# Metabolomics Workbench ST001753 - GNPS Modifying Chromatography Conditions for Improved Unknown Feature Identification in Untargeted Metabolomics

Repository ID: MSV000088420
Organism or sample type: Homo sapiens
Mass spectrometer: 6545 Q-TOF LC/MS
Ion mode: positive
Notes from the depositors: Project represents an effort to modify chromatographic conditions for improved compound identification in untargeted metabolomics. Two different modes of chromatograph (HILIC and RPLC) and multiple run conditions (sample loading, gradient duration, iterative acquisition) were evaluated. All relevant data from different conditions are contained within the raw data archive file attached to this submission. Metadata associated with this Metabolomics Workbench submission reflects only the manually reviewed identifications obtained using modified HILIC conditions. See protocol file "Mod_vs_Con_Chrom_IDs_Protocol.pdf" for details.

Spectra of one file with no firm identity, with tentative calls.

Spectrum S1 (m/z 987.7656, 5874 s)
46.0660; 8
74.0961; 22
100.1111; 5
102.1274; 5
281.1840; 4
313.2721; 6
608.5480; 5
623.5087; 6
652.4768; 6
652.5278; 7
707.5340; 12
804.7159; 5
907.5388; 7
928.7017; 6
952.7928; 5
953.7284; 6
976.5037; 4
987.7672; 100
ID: Small ions: 102.1274 C6H16N+, 100.1111 C6H14N+, 74.0961 C4H12N+. Formula: undetermined. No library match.

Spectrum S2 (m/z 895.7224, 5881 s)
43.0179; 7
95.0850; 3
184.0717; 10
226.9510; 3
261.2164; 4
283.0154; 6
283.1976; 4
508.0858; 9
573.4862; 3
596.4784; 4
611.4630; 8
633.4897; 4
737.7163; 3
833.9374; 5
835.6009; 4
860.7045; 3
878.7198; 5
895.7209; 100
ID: Small ions: 95.0850 C7H11+, 43.0179 C2H3O+. Formula: undetermined. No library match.

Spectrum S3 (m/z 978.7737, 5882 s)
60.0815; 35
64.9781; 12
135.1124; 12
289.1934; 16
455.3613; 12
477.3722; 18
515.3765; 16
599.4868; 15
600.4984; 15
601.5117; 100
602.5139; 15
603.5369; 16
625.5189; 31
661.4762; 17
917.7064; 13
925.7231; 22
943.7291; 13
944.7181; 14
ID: Small ions: 135.1124 C5H15N2O2+, 60.0815 C3H10N+. Formula: undetermined. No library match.

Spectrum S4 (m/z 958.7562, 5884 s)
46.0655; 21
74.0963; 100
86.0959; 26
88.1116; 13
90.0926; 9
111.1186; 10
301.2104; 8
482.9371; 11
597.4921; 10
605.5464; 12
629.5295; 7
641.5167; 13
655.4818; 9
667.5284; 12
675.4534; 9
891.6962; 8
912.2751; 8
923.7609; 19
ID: Small ions: 88.1116 C5H14N+, 86.0959 C5H12N+, 74.0963 C4H12N+, 46.0655 C2H8N+. Formula: undetermined. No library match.

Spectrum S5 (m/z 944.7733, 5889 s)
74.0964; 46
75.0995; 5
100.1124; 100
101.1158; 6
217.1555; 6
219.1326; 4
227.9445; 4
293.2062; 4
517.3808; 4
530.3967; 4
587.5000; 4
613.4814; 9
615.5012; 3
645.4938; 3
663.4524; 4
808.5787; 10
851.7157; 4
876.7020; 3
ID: Small ions: 100.1124 C6H14N+, 74.0964 C4H12N+. Formula: undetermined. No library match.

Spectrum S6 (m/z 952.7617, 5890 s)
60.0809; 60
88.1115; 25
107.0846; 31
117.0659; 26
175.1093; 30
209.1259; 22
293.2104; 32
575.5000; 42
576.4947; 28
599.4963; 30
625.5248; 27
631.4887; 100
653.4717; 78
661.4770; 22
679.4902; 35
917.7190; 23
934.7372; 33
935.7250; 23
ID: Small ions: 117.0659 C4H9N2O2+, 107.0846 C8H11+, 88.1115 C5H14N+, 60.0809 C3H10N+. Formula: undetermined. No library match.

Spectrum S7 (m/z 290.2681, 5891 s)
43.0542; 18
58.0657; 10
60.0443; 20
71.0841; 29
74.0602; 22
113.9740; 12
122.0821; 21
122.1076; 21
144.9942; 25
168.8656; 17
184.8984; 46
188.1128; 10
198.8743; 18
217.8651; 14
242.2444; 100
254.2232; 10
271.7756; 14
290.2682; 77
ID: Composition C16H36NO3+; not identified further. This scan alone may not settle the call. Much of the strong signal is not assigned to this ion.

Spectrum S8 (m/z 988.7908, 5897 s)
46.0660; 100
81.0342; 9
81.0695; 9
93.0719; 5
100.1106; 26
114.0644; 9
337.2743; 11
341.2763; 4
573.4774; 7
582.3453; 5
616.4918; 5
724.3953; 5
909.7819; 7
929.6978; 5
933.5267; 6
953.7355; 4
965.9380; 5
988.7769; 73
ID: Small ions: 81.0695 C6H9+, 81.0342 C5H5O+. Formula: undetermined. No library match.

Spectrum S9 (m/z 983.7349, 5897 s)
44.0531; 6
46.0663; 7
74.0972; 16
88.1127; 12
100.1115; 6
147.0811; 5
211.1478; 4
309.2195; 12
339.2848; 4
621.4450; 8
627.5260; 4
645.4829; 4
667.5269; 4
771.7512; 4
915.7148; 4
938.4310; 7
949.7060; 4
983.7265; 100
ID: Small ions: 100.1115 C6H14N+, 88.1127 C5H14N+, 74.0972 C4H12N+. Formula: undetermined. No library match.

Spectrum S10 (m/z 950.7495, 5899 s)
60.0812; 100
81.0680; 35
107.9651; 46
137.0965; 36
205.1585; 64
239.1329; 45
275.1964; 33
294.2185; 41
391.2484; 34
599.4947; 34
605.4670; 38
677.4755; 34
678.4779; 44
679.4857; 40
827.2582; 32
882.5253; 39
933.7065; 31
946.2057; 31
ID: Small ions: 137.0965 C9H13O+, 60.0812 C3H10N+. Formula: undetermined. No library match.

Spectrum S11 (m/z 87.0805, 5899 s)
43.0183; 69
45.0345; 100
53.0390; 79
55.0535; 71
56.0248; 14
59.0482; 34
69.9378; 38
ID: C5H11O+; most likely C5H10O as [M+H]+. No structure assigned.
Chance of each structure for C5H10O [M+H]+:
- 2-Pentanone, CCCC(C)=O: 16%
- Isovaleraldehyde, CC(C)CC=O: 4%
- 2-penten-1-ol, CCC=CCO: 3%
- none of these: 77%
Peak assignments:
- 59.0482: C3H7O+
- 55.0535: C4H7+
- 53.0390: C4H5+
- 43.0183: C2H3O+

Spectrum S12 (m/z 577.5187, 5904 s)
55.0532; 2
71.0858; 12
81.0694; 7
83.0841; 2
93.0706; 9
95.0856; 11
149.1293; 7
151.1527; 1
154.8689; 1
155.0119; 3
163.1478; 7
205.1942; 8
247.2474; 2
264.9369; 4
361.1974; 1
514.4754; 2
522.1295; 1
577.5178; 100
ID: C37H69O4+; most likely C37H70O5 as [M+H-H2O]+. No structure assigned.
Peak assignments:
- 577.5178: precursor
- 514.4754: C35H62O2+•
- 205.1942: C15H25+
- 163.1478: C12H19+
- 95.0856: C7H11+
- 93.0706: C7H9+
- 81.0694: C6H9+
- 71.0858: C5H11+
- 55.0532: C4H7+

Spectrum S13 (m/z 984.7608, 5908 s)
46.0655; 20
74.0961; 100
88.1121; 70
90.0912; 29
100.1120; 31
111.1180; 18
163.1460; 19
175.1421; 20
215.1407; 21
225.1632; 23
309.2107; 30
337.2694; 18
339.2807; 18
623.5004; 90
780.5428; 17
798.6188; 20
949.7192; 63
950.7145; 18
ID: Small ions: 100.1120 C6H14N+, 90.0912 C4H12NO+, 88.1121 C5H14N+, 74.0961 C4H12N+, 46.0655 C2H8N+. Formula: undetermined. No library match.

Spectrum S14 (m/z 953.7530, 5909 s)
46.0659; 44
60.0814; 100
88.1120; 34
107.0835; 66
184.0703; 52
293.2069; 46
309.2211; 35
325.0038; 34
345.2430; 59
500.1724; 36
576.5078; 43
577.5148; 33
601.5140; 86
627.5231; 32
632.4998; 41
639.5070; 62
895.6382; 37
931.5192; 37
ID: Small ions: 88.1120 C5H14N+, 60.0814 C3H10N+. Formula: undetermined. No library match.

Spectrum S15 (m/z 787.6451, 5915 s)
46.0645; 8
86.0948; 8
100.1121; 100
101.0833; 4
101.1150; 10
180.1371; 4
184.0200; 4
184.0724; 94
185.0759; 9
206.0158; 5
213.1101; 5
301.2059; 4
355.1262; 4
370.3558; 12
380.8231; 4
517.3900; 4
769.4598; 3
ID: Small ions: 100.1121 C6H14N+, 46.0645 C2H8N+. Formula: undetermined. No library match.

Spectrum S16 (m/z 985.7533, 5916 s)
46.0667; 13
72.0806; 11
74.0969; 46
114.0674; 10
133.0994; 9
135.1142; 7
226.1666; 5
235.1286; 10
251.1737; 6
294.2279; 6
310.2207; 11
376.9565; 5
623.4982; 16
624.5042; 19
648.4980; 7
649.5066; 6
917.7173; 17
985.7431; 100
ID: Small ions: 74.0969 C4H12N+, 72.0806 C4H10N+. Formula: undetermined. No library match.

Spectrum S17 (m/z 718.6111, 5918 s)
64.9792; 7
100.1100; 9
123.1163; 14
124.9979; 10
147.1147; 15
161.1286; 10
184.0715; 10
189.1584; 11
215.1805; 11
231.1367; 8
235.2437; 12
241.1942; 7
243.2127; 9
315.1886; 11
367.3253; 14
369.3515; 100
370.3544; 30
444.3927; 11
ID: Small ions: 123.1163 C9H15+. Formula: undetermined. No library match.

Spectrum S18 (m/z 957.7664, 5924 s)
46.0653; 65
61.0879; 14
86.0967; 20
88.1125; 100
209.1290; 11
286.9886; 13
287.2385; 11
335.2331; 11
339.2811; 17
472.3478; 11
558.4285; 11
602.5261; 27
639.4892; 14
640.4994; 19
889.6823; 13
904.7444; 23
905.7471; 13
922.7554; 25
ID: Small ions: 88.1125 C5H14N+, 86.0967 C5H12N+, 46.0653 C2H8N+. Formula: undetermined. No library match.

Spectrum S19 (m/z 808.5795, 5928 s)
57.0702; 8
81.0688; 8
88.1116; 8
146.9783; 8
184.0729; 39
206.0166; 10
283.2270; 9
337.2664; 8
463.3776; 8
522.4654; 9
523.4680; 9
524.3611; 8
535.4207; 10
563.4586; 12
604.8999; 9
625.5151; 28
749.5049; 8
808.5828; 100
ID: Losses from the precursor: C3H9N to 749.5049. Small ions: 88.1116 C5H14N+, 57.0702 C4H9+. Formula: undetermined. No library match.

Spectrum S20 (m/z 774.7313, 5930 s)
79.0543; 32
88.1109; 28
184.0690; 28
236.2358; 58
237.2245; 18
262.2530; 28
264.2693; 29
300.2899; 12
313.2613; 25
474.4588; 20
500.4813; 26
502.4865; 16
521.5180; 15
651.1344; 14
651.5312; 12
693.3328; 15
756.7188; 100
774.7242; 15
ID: Tentatively the lipid Cer 50:3;O3 (C50H95NO4, [M+H]+).
Peak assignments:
- 774.7242: precursor
- 756.7188: C50H94NO3+
- 500.4813: C34H62NO+
- 300.2899: C18H38NO2+
- 264.2693: C18H34N+
- 262.2530: C18H32N+
- 236.2358: C16H30N+
- 79.0543: C6H7+

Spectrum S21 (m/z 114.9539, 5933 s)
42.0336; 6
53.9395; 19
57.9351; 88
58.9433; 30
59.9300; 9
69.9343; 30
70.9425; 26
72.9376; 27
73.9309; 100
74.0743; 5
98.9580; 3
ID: Likely inorganic or metal-containing ion.

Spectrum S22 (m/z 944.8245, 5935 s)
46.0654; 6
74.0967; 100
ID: Small ions: 74.0967 C4H12N+, 46.0654 C2H8N+. Formula: undetermined. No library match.

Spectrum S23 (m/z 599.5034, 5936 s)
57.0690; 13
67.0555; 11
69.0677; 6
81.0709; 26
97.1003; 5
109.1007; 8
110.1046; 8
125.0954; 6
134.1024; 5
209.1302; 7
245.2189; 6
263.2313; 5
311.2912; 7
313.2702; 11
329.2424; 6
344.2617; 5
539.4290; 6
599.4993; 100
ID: Small ions: 109.1007 C8H13+, 97.1003 C7H13+, 57.0690 C4H9+. Formula: undetermined. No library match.

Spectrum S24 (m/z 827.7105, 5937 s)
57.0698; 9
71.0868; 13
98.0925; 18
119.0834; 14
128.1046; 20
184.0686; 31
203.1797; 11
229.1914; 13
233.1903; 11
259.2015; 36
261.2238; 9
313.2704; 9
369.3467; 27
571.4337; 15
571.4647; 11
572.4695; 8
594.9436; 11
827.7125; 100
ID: Small ions: 57.0698 C4H9+. Formula: undetermined. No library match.

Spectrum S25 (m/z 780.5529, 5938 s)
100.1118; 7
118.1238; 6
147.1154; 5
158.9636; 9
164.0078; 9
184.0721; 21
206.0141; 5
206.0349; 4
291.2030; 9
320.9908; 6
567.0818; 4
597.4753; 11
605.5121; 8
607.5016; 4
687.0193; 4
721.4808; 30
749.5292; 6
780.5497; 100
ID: Tentatively the lipid PC 36:5 (C44H78NO8P, [M+H]+).
Peak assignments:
- 780.5497: precursor
- 721.4808: C41H70O8P+
- 605.5121: C38H69O5+
- 597.4753: C38H63NO4+•
- 184.0721: C5H15NO4P+
- 100.1118: C6H14N+
